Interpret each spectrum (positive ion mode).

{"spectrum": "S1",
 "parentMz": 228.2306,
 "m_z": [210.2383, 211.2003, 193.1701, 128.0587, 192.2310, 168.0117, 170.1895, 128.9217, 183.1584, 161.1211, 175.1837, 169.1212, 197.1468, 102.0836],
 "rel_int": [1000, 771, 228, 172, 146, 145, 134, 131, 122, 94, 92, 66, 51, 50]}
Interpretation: Best ion formula, uncertain: C14H30NO+. Some main peaks are unassigned, so the spectrum may be mixed. Eluted at 594 s.

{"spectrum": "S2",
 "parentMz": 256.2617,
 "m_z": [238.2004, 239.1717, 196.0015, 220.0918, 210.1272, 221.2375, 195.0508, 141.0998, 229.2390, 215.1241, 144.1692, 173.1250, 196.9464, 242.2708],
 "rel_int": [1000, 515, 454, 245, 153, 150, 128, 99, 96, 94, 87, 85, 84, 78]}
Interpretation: Best ion formula, uncertain: C16H34NO+. This scan alone may not settle the call. Some main peaks are unassigned, so the spectrum may be mixed. Eluted at 595 s.

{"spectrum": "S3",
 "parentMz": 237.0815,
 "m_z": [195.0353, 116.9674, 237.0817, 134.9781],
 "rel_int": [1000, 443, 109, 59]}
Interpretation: Reads as calcium adduct ion (CaC8H21O3S+). Confidence 0.93. Eluted at 600 s.

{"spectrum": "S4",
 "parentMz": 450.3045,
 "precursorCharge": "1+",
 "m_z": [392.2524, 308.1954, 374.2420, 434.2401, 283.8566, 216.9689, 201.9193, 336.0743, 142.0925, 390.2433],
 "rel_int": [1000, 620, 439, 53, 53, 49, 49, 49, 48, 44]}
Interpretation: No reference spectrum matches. No confident formula. Eluted at 602 s.

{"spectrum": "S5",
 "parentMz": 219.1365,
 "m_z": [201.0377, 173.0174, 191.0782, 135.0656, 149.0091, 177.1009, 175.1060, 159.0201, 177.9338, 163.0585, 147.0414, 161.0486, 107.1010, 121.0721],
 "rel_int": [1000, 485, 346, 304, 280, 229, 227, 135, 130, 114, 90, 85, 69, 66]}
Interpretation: Composition C14H19O2+; not identified further. This scan alone may not settle the call. Some main peaks are unassigned, so the spectrum may be mixed. Eluted at 614 s.

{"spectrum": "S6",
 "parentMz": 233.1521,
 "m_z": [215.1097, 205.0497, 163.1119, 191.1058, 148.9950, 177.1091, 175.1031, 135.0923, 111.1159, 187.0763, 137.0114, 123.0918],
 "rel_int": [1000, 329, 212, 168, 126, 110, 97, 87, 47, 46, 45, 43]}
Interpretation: Best ion formula, uncertain: C15H21O2+. Some main peaks are unassigned, so the spectrum may be mixed. Eluted at 637 s.

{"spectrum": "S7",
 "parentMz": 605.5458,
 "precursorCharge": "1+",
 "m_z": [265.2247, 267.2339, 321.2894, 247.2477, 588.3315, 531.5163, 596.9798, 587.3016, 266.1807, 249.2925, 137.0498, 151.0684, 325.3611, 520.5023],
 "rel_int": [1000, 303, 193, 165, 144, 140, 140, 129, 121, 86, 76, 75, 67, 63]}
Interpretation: Composition C39H73O4+; not identified further. This scan alone may not settle the call. Eluted at 641 s.

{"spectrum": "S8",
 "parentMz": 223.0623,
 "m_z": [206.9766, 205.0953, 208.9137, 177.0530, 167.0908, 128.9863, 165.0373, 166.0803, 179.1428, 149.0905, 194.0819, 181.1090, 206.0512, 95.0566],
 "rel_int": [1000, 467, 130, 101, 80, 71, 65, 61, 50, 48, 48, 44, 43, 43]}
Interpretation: Reads as siloxane background ion. This scan alone may not settle the call. Confidence 0.93. Eluted at 648 s.

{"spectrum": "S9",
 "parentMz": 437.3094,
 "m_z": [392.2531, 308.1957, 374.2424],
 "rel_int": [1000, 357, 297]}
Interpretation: Best ion formula, uncertain: C23H41N4O4+. Confidence 0.54. Eluted at 648 s.

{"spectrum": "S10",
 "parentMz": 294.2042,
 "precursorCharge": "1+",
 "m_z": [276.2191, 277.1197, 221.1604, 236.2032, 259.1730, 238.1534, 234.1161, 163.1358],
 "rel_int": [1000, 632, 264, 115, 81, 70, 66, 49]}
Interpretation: Best ion formula, uncertain: C17H28NO3+. Some main peaks are unassigned, so the spectrum may be mixed. Eluted at 653 s.

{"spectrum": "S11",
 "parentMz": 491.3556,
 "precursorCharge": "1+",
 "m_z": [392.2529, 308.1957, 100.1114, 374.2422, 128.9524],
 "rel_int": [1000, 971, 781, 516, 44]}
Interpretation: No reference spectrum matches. Tentative formulas, best first: C27H47N4O4+ (84% of fragment height). By mass alone: 100.1114 C6H14N+. Eluted at 655 s.

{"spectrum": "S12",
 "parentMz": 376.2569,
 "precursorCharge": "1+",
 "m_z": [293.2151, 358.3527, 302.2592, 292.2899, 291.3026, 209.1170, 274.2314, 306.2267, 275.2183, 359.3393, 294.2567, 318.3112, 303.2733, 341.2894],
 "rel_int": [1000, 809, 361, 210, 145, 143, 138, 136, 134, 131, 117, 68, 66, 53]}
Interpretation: Best ion formula, uncertain: C21H34N3O3+. This scan alone may not settle the call. Eluted at 661 s.

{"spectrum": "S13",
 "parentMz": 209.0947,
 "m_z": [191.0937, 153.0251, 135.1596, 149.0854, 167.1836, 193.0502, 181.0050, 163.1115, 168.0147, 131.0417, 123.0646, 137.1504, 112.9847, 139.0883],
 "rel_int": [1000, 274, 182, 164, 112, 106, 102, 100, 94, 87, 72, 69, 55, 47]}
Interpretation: Composition C15H13O+; not identified further. This scan alone may not settle the call. Some main peaks are unassigned, so the spectrum may be mixed. Eluted at 665 s.

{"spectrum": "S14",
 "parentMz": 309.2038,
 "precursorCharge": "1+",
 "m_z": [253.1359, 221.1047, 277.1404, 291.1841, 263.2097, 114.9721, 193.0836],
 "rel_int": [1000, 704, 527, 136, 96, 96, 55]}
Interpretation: Composition C18H29O4+; not identified further. This scan alone may not settle the call. Some main peaks are unassigned, so the spectrum may be mixed. Eluted at 670 s.

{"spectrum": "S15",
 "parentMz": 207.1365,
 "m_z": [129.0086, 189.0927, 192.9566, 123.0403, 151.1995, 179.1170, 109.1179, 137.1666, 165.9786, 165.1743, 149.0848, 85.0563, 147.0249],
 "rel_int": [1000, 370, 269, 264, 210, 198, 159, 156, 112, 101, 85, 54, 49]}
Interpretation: Composition C13H19O2+; not identified further. This scan alone may not settle the call. Some main peaks are unassigned, so the spectrum may be mixed. Eluted at 674 s.

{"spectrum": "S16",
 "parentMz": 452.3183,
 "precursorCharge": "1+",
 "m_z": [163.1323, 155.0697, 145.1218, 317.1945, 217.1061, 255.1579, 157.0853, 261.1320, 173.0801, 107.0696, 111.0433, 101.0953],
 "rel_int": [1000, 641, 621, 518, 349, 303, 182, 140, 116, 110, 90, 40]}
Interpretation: [M+NH4]+ of C22H42O8, probably Bis[2-(2-butoxyethoxy)ethyl] hexandioate, CCCCOCCOCCOC(=O)CCCCC(=O)OCCOCCOCCCC. Confidence 0.72. Eluted at 675 s.
Structure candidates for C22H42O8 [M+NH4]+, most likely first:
  Bis[2-(2-butoxyethoxy)ethyl] hexandioate, CCCCOCCOCCOC(=O)CCCCC(=O)OCCOCCOCCCC (0.72)
  bis[2-[2-(2-methylpropoxy)ethoxy]ethyl] hexanedioate, CC(C)COCCOCCOC(=O)CCCCC(=O)OCCOCCOCC(C)C (0.07)
  bis[2-(2-butoxyethoxy)ethyl] 3-methylpentanedioate, CCCCOCCOCCOC(=O)CC(C)CC(=O)OCCOCCOCCCC (0.03)
  other (0.18)

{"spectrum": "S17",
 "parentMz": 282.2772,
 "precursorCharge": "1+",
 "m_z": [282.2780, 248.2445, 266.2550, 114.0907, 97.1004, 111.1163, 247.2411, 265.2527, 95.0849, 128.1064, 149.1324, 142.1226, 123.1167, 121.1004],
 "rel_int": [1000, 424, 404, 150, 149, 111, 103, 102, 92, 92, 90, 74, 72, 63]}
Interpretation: Composition C18H36NO+; not identified further. Confidence 0.91. Eluted at 679 s.

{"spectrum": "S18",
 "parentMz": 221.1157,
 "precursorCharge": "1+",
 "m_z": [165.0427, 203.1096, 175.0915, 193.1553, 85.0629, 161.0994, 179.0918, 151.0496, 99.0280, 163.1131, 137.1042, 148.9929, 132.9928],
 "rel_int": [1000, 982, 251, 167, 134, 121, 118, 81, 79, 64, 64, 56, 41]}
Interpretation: Composition C13H17O3+; not identified further. This scan alone may not settle the call. Some main peaks are unassigned, so the spectrum may be mixed. Eluted at 698 s.

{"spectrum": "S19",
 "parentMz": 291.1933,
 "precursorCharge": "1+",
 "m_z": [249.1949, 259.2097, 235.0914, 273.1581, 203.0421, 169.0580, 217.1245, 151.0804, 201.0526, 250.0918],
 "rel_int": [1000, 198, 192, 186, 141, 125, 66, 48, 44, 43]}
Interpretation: Composition C18H27O3+; not identified further. This scan alone may not settle the call. Some main peaks are unassigned, so the spectrum may be mixed. Eluted at 699 s.

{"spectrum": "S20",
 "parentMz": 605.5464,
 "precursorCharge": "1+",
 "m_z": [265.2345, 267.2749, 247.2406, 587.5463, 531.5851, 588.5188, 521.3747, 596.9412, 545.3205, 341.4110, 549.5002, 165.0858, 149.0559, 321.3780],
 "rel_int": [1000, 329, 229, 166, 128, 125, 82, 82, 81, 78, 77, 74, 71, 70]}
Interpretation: Composition C39H73O4+; not identified further. This scan alone may not settle the call. Eluted at 701 s.

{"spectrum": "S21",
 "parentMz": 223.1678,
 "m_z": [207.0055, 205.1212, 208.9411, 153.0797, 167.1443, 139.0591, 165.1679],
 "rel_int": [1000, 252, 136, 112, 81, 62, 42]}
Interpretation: Best ion formula, uncertain: C14H23O2+. This scan alone may not settle the call. Some main peaks are unassigned, so the spectrum may be mixed. Eluted at 707 s.

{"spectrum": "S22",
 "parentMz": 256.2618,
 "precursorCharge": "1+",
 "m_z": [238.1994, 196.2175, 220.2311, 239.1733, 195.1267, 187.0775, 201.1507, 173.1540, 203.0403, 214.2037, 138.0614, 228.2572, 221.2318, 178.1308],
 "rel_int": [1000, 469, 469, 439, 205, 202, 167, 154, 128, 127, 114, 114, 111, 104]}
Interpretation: Best ion formula, uncertain: C16H34NO+. Some main peaks are unassigned, so the spectrum may be mixed. Eluted at 715 s.

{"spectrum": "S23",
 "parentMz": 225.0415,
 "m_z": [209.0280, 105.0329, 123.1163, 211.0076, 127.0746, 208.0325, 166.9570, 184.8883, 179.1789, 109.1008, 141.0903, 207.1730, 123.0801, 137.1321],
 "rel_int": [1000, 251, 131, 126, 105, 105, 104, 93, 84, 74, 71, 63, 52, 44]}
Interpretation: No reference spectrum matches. No confident formula. By mass alone: 127.0746 C7H11O2+. Eluted at 734 s.

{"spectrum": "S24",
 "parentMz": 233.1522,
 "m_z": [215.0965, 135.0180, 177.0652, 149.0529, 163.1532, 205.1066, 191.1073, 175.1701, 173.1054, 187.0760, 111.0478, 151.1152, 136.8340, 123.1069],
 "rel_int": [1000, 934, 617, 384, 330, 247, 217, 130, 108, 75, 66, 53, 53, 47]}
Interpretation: Best ion formula, uncertain: C15H21O2+. This scan alone may not settle the call. Some main peaks are unassigned, so the spectrum may be mixed. Eluted at 737 s.

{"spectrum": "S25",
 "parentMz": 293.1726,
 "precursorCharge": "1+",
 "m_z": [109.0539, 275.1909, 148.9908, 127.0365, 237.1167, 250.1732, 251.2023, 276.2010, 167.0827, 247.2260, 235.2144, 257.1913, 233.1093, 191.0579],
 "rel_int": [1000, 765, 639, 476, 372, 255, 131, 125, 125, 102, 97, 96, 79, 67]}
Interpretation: Composition C17H25O4+; not identified further. This scan alone may not settle the call. Some main peaks are unassigned, so the spectrum may be mixed. Eluted at 738 s.

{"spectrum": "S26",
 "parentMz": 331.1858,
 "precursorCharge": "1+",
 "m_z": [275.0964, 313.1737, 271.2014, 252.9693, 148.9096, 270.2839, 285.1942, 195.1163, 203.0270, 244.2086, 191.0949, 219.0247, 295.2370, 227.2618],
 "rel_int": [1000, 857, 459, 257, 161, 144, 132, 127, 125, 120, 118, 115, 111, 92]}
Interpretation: Best ion formula, uncertain: C18H28NaO4+. This scan alone may not settle the call. Some main peaks are unassigned, so the spectrum may be mixed. Eluted at 742 s.

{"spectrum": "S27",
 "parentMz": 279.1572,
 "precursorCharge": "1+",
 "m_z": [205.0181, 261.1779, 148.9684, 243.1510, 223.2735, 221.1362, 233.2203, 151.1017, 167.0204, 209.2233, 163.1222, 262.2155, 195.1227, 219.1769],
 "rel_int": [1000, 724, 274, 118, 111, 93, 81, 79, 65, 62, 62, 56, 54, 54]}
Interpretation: Composition C16H23O4+; not identified further. This scan alone may not settle the call. Some main peaks are unassigned, so the spectrum may be mixed. Eluted at 760 s.

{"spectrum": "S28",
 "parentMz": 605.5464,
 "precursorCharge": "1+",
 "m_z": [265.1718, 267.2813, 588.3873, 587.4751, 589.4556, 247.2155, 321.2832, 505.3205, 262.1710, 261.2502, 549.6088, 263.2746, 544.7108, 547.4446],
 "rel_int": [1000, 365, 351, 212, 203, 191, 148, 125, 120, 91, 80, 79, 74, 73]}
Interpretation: Composition C39H73O4+; not identified further. This scan alone may not settle the call. Eluted at 762 s.

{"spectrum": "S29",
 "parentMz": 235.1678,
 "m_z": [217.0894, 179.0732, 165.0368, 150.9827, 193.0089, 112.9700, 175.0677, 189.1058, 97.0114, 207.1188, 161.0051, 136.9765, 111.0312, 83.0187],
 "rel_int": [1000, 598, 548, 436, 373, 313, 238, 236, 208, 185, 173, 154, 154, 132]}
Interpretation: Composition C15H23O2+; not identified further. This scan alone may not settle the call. Some main peaks are unassigned, so the spectrum may be mixed. Eluted at 768 s.

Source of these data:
Organism: Homo sapiens
Acquired on: LTQ Orbitrap Velos
Study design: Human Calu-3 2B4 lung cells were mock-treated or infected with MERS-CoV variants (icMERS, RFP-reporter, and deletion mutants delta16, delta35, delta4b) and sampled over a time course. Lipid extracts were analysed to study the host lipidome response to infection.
Sample: time: 0 hours; method: lipidomics, positive mode; material: Calu-3 2B4 cells; treatment: MERS-CoV expressing RFP infection
Dataset: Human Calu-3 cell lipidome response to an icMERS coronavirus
